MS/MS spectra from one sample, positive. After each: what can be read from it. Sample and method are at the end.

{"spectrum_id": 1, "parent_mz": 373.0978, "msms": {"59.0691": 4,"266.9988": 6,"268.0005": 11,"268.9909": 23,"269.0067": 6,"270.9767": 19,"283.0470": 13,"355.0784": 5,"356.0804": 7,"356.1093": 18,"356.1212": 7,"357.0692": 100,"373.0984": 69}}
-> Candidate ion formulas, none certain: C13H17N4O9+, score 0.12. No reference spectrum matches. Observed at 3.1 min.

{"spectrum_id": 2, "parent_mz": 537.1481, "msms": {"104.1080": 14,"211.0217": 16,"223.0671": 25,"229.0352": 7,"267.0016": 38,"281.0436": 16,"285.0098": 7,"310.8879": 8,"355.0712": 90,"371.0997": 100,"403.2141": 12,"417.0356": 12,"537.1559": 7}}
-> Reads as siloxane background ion. (p = 0.95). Observed at 3.1 min.

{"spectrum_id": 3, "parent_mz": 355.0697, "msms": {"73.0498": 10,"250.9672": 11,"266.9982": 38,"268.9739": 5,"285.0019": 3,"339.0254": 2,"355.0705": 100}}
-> Reads as siloxane background ion. (p = 0.95). Observed at 3.1 min.

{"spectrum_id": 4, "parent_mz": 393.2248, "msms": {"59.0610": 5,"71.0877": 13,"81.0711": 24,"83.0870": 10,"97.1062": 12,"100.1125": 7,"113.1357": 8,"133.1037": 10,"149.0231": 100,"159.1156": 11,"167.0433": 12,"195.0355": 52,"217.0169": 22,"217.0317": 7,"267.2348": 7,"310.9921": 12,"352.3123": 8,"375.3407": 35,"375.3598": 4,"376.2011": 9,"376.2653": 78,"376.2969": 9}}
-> Ion formula probably C22H33O6+. Observed at 3.2 min.

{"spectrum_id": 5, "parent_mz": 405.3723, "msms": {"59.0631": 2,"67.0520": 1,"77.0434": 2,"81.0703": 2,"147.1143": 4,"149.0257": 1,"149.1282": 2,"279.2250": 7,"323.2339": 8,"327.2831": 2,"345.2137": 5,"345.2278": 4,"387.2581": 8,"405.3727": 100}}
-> Low-mass fragments fit 149.1282 C6H17N2O2+, 81.0703 C6H9+. No confident formula. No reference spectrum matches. Observed at 3.2 min.

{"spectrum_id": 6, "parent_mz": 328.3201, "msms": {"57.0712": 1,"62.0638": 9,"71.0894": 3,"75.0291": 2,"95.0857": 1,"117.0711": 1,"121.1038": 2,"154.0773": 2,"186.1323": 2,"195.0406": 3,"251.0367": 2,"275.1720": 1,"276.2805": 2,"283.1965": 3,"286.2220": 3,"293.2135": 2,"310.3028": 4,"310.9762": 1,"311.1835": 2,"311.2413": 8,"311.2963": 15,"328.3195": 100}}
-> Composition C20H42NO2+; not identified further. Observed at 3.4 min.

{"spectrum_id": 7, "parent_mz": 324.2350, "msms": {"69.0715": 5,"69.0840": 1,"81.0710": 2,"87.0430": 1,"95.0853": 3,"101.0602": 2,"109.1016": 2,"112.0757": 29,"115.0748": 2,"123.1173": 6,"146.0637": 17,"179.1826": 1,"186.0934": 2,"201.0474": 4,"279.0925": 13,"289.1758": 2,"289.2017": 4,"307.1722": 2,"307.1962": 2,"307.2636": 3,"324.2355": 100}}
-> Low-mass fragments fit 123.1173 C9H15+, 109.1016 C8H13+, 95.0853 C7H11+, 81.0710 C6H9+. No confident formula. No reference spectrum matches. Observed at 3.6 min.

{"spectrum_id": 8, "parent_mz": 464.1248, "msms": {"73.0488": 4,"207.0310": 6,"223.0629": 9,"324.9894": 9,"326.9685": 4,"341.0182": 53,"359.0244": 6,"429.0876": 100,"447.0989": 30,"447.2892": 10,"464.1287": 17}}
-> Reads as siloxane background ion. (p = 0.95). Observed at 3.7 min.

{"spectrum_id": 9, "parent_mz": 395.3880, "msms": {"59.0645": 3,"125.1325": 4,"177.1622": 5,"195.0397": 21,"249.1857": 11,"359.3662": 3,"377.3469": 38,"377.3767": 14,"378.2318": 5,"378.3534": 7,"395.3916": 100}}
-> Ion formula probably C26H51O2+. Observed at 3.8 min.

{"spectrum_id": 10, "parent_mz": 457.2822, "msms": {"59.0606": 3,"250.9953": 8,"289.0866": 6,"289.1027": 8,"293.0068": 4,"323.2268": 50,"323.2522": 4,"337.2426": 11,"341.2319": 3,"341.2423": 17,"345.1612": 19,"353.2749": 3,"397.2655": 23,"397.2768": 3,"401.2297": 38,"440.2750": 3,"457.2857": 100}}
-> Ion formula probably C28H42O3P+. This scan alone may not settle the call. Observed at 3.8 min.

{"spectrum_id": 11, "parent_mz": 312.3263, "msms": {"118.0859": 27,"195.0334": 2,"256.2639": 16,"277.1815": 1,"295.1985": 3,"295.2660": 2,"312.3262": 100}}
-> Losses from the precursor: C4H8 to 256.2639. No confident formula. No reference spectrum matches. Observed at 3.8 min.

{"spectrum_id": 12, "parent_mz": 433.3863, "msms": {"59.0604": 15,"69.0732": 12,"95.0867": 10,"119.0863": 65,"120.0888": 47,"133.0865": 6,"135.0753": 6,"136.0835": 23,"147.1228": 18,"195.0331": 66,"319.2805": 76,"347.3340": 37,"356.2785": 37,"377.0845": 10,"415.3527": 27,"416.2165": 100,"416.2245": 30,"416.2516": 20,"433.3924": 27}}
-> Ion formula probably C25H53O5+. This ion alone may not settle the call. Observed at 3.9 min.

{"spectrum_id": 13, "parent_mz": 313.1423, "msms": {"57.0724": 8,"65.0408": 4,"91.0559": 84,"118.0860": 11,"149.0227": [100, "C8H5O3+"],"205.0858": [15, "C12H13O3+"],"295.2096": 4}}
-> Likely Benzyl butyl phthalate, CCCCOC(=O)c1ccccc1C(=O)OCc1ccccc1 or a close isomer (C19H20O4, [M+H]+). Likely class: Benzene and substituted derivatives. This scan alone may not settle the call. (p = 0.84). Observed at 4.0 min.
Candidates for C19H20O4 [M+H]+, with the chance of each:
Benzyl butyl phthalate, CCCCOC(=O)c1ccccc1C(=O)OCc1ccccc1 0.84
not listed 0.16

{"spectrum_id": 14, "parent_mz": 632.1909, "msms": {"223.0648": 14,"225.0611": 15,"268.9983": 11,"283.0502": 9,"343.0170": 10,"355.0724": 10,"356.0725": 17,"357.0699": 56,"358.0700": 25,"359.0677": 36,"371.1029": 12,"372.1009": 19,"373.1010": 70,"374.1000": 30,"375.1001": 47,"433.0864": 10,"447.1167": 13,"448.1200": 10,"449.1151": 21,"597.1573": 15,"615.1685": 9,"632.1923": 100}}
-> Losses from the precursor: NH3 to 615.1685, H2O + NH3 to 597.1573. No confident formula. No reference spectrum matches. Observed at 4.0 min.

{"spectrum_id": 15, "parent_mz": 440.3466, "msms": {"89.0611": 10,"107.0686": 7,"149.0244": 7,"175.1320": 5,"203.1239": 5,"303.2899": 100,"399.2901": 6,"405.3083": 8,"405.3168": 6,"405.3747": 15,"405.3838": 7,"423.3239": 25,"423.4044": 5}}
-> Losses from the precursor: NH3 to 423.3239. Candidate ion formulas, none certain: C24H46N3O4+, score 0.89. The first would be C24H45N3O4 as [M+H]+. If C24H46N3O4+: main product ions: 423.3239 C24H43N2O4+, 303.2899 C18H39O3+, 149.0244 C8H5O3+. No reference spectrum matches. Observed at 4.2 min.

{"spectrum_id": 16, "parent_mz": 796.5439, "msms": {"184.0731": 15,"613.4845": 8,"737.4521": 2,"737.4754": [7, "C39H71NaO9P+ loss of C3H9N"],"778.5405": [51, "C42H78NNaO8P+ loss of H2O"],"796.5471": [100, "C42H80NNaO9P+ (precursor)"]}}
-> A weak lead: PC 34:2;O, C42H80NO9P, [M+Na]+. This ion alone may not settle the call. (p = 0.69). Observed at 4.4 min.

{"spectrum_id": 17, "parent_mz": 822.5657, "msms": {"184.0729": [19, "C5H15NO4P+"],"804.5504": [100, "C46H79NO8P+ loss of H2O"],"822.5617": [72, "C46H81NO9P+ (precursor)"]}}
-> C46H81NO9P+; most likely C46H80NO9P as [M+H]+. No structure assigned. Likely class: Glycerophospholipids. (p = 0.95). Observed at 4.5 min.

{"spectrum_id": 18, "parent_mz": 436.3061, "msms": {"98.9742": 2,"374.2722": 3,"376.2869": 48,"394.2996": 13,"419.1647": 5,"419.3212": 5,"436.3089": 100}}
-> Losses from the precursor: C2H2O to 394.2996, C2H4O2 to 376.2869. Candidate ion formulas, none certain: C22H46NO5S+, score 0.14. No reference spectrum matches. Observed at 4.6 min.

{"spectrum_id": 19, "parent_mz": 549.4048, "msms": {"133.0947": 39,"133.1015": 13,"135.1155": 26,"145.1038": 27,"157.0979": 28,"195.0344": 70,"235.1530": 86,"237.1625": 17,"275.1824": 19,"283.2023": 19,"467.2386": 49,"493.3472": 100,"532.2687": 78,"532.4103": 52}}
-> Losses from the precursor: C4H8 to 493.3472. Low-mass fragments fit 133.1015 C10H13+. No confident formula. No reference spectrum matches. Observed at 4.6 min.

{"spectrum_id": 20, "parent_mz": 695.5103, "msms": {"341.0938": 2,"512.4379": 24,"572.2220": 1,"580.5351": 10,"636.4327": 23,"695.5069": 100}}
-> [M+Na]+ of SM 32:2;O2, C37H73N2O6P. Observed at 4.6 min.

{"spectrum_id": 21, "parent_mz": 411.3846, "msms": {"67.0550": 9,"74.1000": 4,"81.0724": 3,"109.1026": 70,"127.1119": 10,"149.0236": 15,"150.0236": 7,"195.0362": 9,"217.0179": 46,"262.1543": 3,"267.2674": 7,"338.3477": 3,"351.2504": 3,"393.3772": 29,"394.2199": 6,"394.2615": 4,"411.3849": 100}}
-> Ion formula probably C26H51O3+. Observed at 4.7 min.

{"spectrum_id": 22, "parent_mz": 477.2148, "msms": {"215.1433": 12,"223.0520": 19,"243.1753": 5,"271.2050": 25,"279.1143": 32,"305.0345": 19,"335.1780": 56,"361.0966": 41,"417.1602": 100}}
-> Candidate ion formulas, none certain: C31H29N2O3+, score 0.22. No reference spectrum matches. Observed at 4.7 min.

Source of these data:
Method: positive mode
Run type: pooled QC
Title: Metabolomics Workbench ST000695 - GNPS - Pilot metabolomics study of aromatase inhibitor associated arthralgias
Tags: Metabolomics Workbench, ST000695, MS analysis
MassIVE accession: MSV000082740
